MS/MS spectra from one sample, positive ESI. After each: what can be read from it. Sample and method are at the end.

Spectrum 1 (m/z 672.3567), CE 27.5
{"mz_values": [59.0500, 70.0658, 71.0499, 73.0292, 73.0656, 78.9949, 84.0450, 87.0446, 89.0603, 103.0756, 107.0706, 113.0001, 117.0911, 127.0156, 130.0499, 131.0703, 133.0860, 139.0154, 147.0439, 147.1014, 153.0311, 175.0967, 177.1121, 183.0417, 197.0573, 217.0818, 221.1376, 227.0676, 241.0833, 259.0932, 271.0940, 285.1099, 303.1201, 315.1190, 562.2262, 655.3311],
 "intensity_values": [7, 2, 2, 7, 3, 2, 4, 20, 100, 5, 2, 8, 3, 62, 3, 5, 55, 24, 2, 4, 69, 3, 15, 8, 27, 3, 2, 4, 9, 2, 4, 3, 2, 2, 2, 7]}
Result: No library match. Formula candidates: C31H55NNaO13+ (93% of fragment height). Small ions: 133.0860 C6H13O3+, 131.0703 C6H11O3+, 103.0756 C5H11O2+, 89.0603 C4H9O2+, 87.0446 C4H7O2+. Commonly read as 133.0860 (polyethylene glycol unit), 89.0603 (polyethylene glycol unit), though other structures fit.

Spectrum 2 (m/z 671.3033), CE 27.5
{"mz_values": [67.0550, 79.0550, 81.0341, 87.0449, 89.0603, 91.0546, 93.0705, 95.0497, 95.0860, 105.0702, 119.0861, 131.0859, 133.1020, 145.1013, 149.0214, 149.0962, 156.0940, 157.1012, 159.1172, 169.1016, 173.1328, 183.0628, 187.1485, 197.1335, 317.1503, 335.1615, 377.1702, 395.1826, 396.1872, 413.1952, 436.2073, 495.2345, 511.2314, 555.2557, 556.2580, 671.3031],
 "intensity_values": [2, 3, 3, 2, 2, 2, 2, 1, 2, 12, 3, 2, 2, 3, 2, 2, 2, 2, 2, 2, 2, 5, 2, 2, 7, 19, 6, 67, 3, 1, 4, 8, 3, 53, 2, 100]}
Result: Tentative composition C34H48NaO12+. Confidence 0.61.
Peak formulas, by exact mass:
671.3031 = C34H48NaO12+ (precursor)
555.2557 = C29H40NaO9+ (loss of C5H8O3)
511.2314 = C27H36NaO8+ (loss of C7H12O4)
495.2345 = C27H36NaO7+ (loss of C7H12O5)
395.1826 = C22H28NaO5+
335.1615 = C20H24NaO3+
183.0628 = C7H12NaO4+
119.0861 = C9H11+
105.0702 = C8H9+
81.0341 = C5H5O+
79.0550 = C6H7+

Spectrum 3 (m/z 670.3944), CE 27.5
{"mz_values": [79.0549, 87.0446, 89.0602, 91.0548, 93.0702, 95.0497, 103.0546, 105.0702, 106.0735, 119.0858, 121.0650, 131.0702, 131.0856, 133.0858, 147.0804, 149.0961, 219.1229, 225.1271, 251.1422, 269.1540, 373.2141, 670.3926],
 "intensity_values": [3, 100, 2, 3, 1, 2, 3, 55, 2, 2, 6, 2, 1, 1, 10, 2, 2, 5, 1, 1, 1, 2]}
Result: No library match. Formula candidates: C38H56NO9+ (91% of fragment height). Top candidate: [M+H]+ of C38H55NO9. If C38H56NO9+: main product ions: 225.1271 C16H17O+, 147.0804 C10H11O+, 121.0650 C8H9O+, 105.0702 C8H9+, 87.0446 C4H7O2+.

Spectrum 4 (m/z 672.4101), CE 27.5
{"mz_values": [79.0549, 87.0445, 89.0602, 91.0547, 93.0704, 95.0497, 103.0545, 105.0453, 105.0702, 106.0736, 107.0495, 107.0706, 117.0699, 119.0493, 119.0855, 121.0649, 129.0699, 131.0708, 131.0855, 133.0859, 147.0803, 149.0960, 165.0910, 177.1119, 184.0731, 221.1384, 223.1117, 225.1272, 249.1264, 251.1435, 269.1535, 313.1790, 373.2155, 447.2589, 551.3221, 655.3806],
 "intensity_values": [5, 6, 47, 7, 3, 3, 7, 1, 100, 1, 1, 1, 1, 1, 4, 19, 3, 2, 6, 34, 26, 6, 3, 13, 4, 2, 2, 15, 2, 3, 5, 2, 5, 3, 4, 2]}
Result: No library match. Formula candidates: C38H58NO9+ (97% of fragment height). If C38H58NO9+: peaks explained: 551.3221 C30H47O9+, 269.1535 C18H21O2+, 225.1272 C16H17O+, 149.0960 C10H13O+, 147.0803 C10H11O+, 131.0855 C10H11+, 121.0649 C8H9O+, 105.0702 C8H9+, 103.0545 C8H7+, 91.0547 C7H7+, 87.0445 C4H7O2+, 79.0549 C6H7+.

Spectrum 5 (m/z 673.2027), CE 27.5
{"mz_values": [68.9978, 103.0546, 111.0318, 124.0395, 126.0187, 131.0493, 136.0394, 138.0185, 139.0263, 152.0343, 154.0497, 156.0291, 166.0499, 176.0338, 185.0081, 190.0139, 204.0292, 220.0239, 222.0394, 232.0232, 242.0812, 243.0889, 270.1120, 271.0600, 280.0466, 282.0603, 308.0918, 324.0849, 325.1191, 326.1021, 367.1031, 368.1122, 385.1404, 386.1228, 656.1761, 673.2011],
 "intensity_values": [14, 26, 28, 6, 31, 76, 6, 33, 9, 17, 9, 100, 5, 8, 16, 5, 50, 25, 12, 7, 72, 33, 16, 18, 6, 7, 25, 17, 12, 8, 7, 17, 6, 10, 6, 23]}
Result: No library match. Formula candidates: C35H33N2O12+ (97% of fragment height). If C35H33N2O12+: fragment formulas: 656.1761 C35H30NO12+, 386.1228 C20H20NO7+, 385.1404 C20H21N2O6+, 368.1122 C20H18NO6+, 367.1031 C17H19O9+, 326.1021 C18H16NO5+, 325.1191 C18H17N2O4+, 308.0918 C18H14NO4+, 282.0603 C12H12NO7+, 271.0600 C15H11O5+, 270.1120 C16H16NO3+, 242.0812 C14H12NO3+, 222.0394 C10H8NO5+, 220.0239 C10H6NO5+, 204.0292 C10H6NO4+, 185.0081 C7H5O6+, 176.0338 C9H6NO3+, 166.0499 C8H8NO3+, 156.0291 C6H6NO4+, 154.0497 C7H8NO3+, 152.0343 C7H6NO3+, 138.0185 C6H4NO3+, 136.0394 C7H6NO2+, 131.0493 C9H7O+, 126.0187 C5H4NO3+, 124.0395 C6H6NO2+, 103.0546 C8H7+, 68.9978 C3HO2+.

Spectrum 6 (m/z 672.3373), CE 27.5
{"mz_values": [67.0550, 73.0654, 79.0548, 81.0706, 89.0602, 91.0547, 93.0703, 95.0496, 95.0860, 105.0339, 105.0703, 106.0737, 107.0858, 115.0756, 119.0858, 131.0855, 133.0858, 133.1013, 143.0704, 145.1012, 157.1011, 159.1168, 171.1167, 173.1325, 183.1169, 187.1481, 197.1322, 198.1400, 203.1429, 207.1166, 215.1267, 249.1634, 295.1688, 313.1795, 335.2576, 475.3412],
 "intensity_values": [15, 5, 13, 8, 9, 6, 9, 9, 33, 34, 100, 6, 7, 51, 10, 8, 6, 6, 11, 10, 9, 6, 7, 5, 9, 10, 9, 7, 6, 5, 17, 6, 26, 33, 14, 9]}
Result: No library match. Formula candidates: C36H50NO11+ (91% of fragment height). Small ions: 173.1325 C13H17+, 171.1167 C13H15+, 159.1168 C12H15+, 157.1011 C12H13+, 145.1012 C11H13+, 143.0704 C7H11O3+, 133.1013 C10H13+, 133.0858 C6H13O3+, 131.0855 C10H11+, 119.0858 C9H11+, 115.0756 C6H11O2+, 107.0858 C8H11+, 105.0703 C8H9+, 95.0860 C7H11+, 95.0496 C6H7O+, 93.0703 C7H9+, 91.0547 C7H7+, 89.0602 C4H9O2+, 79.0548 C6H7+, 73.0654 C4H9O+.

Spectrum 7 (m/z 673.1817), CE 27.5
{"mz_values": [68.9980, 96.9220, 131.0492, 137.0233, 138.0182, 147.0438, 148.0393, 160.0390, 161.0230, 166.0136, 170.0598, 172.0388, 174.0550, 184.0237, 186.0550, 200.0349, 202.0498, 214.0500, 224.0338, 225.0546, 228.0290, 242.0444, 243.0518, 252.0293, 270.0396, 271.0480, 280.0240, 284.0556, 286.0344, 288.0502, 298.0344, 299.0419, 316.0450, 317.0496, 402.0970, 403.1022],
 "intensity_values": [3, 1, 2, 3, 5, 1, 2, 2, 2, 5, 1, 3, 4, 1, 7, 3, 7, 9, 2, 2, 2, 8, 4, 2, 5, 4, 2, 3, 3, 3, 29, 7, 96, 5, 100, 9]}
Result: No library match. Formula candidates: C38H29N2O10+ (97% of fragment height).

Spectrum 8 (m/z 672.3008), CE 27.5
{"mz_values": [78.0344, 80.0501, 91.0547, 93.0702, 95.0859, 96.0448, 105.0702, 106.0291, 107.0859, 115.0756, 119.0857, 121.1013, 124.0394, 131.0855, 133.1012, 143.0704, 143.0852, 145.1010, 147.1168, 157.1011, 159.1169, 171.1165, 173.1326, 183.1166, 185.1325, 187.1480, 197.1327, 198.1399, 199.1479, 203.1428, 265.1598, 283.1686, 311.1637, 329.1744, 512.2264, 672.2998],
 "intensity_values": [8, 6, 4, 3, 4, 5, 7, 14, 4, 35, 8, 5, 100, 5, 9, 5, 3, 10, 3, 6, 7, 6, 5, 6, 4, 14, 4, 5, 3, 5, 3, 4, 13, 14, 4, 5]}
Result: Tentative composition C35H46NO12+. Confidence 0.61.
Peak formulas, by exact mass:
672.2998 = C35H46NO12+ (precursor)
329.1744 = C20H25O4+
311.1637 = C20H23O3+
203.1428 = C14H19O+
187.1480 = C14H19+
183.1166 = C14H15+
173.1326 = C13H17+
171.1165 = C13H15+
159.1169 = C12H15+
157.1011 = C12H13+
145.1010 = C11H13+
143.0704 = C7H11O3+
133.1012 = C10H13+
131.0855 = C10H11+
124.0394 = C6H6NO2+
121.1013 = C9H13+
119.0857 = C9H11+
115.0756 = C6H11O2+
106.0291 = C6H4NO+
105.0702 = C8H9+
96.0448 = C5H6NO+
95.0859 = C7H11+
91.0547 = C7H7+
80.0501 = C5H6N+
78.0344 = C5H4N+

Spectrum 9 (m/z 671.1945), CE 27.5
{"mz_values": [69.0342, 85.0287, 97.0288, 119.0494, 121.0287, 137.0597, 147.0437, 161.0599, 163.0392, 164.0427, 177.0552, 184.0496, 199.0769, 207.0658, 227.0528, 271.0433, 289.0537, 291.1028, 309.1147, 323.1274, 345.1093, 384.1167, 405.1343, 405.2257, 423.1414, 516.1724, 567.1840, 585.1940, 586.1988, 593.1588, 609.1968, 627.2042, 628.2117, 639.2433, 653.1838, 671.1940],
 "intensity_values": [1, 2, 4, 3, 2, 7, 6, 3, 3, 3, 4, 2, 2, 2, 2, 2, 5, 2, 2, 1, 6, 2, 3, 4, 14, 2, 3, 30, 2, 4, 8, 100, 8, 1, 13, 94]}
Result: Tentative composition C31H36NaO15+. Confidence 0.63.
Peak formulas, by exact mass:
671.1940 = C31H36NaO15+ (precursor)
653.1838 = C31H34NaO14+ (loss of H2O)
627.2042 = C30H36NaO13+ (loss of CO2)
609.1968 = C30H34NaO12+ (loss of CH2O3)
585.1940 = C28H34NaO12+ (loss of C3H2O3)
423.1414 = C22H24NaO7+
345.1093 = C20H18NaO4+
289.0537 = C9H14NaO9+
147.0437 = C9H7O2+
137.0597 = C8H9O2+
97.0288 = C5H5O2+

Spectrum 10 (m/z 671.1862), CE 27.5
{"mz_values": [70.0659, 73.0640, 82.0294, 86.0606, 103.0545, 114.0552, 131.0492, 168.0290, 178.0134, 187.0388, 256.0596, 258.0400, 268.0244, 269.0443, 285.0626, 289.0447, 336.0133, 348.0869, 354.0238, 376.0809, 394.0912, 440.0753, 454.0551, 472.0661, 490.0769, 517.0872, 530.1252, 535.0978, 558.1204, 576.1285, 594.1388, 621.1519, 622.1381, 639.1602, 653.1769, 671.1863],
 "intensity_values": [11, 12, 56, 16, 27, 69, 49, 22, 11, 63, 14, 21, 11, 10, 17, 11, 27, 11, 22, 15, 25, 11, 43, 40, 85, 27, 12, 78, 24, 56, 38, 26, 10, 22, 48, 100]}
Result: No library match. Formula candidates: C35H31N2O12+ (100% of fragment height). Losses from the precursor: H2O to 653.1769, CH4O to 639.1602. Small ions: 114.0552 C5H8NO2+, 103.0545 C8H7+, 86.0606 C4H8NO+, 82.0294 C4H4NO+.

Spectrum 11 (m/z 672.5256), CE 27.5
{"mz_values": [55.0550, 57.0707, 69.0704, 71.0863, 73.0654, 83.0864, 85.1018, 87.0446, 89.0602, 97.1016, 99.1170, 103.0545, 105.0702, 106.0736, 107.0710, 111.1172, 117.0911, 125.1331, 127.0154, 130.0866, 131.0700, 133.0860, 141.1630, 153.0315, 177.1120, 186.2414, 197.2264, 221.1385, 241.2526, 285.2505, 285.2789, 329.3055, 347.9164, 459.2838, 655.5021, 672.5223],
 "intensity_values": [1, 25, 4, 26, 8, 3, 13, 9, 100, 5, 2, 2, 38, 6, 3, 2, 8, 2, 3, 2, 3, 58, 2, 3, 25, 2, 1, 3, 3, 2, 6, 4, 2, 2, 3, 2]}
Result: Tentatively CCCCCCCCCCCCCCOCCOCCOCCOCCOCCOCCOCCOCCOCCOCCO or a related isomer (C34H70O11, [M+NH4]+). Class: Organooxygen compounds. Confidence 0.58.
Peak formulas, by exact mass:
672.5223 = C34H74NO11+ (precursor)
285.2789 = C18H37O2+
177.1120 = C8H17O4+
133.0860 = C6H13O3+
117.0911 = C6H13O2+
105.0702 = C8H9+
97.1016 = C7H13+
89.0602 = C4H9O2+
87.0446 = C4H7O2+
85.1018 = C6H13+
73.0654 = C4H9O+
71.0863 = C5H11+
57.0707 = C4H9+
Possible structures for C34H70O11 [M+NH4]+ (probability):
CCCCCCCCCCCCCCOCCOCCOCCOCCOCCOCCOCCOCCOCCOCCO, p=58%
none of these, p=42%

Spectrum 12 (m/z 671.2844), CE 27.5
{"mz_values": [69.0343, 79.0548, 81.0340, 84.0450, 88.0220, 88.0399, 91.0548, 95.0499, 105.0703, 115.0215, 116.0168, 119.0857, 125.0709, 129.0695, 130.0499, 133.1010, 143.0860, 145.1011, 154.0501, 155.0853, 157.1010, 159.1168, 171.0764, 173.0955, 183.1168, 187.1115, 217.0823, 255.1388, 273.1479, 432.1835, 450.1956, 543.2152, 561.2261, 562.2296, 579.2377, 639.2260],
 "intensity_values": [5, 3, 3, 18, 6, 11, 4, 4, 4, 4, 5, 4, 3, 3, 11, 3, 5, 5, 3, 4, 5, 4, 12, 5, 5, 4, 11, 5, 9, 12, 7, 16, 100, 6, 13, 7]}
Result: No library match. Formula candidates: C31H47N2O12S+ (96% of fragment height). Small ions: 171.0764 C7H11N2O3+, 157.1010 C12H13+, 145.1011 C11H13+, 130.0499 C5H8NO3+, 88.0399 C3H6NO2+, 84.0450 C4H6NO+. Commonly read as 84.0450 (glutamate or glutamine fragment), though other structures fit.

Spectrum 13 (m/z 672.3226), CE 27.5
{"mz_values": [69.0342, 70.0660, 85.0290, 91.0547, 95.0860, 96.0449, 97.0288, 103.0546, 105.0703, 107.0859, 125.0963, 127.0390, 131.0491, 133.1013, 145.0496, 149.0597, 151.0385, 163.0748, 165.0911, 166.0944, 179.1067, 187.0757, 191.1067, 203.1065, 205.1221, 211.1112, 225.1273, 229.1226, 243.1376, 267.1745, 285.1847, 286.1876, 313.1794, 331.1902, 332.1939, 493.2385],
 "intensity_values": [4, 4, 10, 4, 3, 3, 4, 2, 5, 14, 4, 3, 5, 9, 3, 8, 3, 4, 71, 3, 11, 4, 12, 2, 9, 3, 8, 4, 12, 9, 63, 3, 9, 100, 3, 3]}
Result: Ion C32H50NO14+, likely [M+NH4]+ of C32H46O14; structure open. Confidence 0.82.
Peak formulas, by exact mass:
331.1902 = C20H27O4+
313.1794 = C20H25O3+
285.1847 = C19H25O2+
267.1745 = C19H23O+
243.1376 = C16H19O2+
229.1226 = C15H17O2+
225.1273 = C16H17O+
205.1221 = C13H17O2+
191.1067 = C12H15O2+
179.1067 = C11H15O2+
165.0911 = C10H13O2+
163.0748 = C10H11O2+
149.0597 = C9H9O2+
133.1013 = C10H13+
131.0491 = C9H7O+
125.0963 = C8H13O+
107.0859 = C8H11+
105.0703 = C8H9+
91.0547 = C7H7+
85.0290 = C4H5O2+

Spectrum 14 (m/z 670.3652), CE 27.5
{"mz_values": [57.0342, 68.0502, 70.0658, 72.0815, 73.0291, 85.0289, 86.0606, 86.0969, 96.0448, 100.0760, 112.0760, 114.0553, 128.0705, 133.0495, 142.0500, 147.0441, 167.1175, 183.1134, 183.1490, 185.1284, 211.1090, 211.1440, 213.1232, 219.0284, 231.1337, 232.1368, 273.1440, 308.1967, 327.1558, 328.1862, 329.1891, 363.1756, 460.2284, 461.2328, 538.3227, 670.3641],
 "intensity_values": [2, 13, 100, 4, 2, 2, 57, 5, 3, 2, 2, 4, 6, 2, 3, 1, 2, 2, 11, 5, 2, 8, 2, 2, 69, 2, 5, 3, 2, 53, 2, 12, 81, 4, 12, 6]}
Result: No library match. Formula: undetermined. Losses from the precursor: C5H8O4 to 538.3227. Small ions: 128.0705 C6H10NO2+, 86.0606 C4H8NO+.

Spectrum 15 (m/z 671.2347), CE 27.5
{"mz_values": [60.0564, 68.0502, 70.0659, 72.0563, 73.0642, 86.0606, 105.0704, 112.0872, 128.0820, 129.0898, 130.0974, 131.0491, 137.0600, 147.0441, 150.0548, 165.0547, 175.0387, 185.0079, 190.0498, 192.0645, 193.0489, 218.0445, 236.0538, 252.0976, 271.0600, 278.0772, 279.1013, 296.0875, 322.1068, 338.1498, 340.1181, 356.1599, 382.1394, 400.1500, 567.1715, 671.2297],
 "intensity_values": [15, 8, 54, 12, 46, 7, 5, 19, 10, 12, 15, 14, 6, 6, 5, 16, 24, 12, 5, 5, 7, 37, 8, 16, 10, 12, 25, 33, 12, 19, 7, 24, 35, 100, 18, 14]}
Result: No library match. Formula: undetermined. Small ions: 137.0600 C8H9O2+, 130.0974 C5H12N3O+, 128.0820 C5H10N3O+, 112.0872 C5H10N3+, 86.0606 C4H8NO+.

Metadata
Species named by the depositors: Scutellaria barbata
Instrument: Q Exactive
Title: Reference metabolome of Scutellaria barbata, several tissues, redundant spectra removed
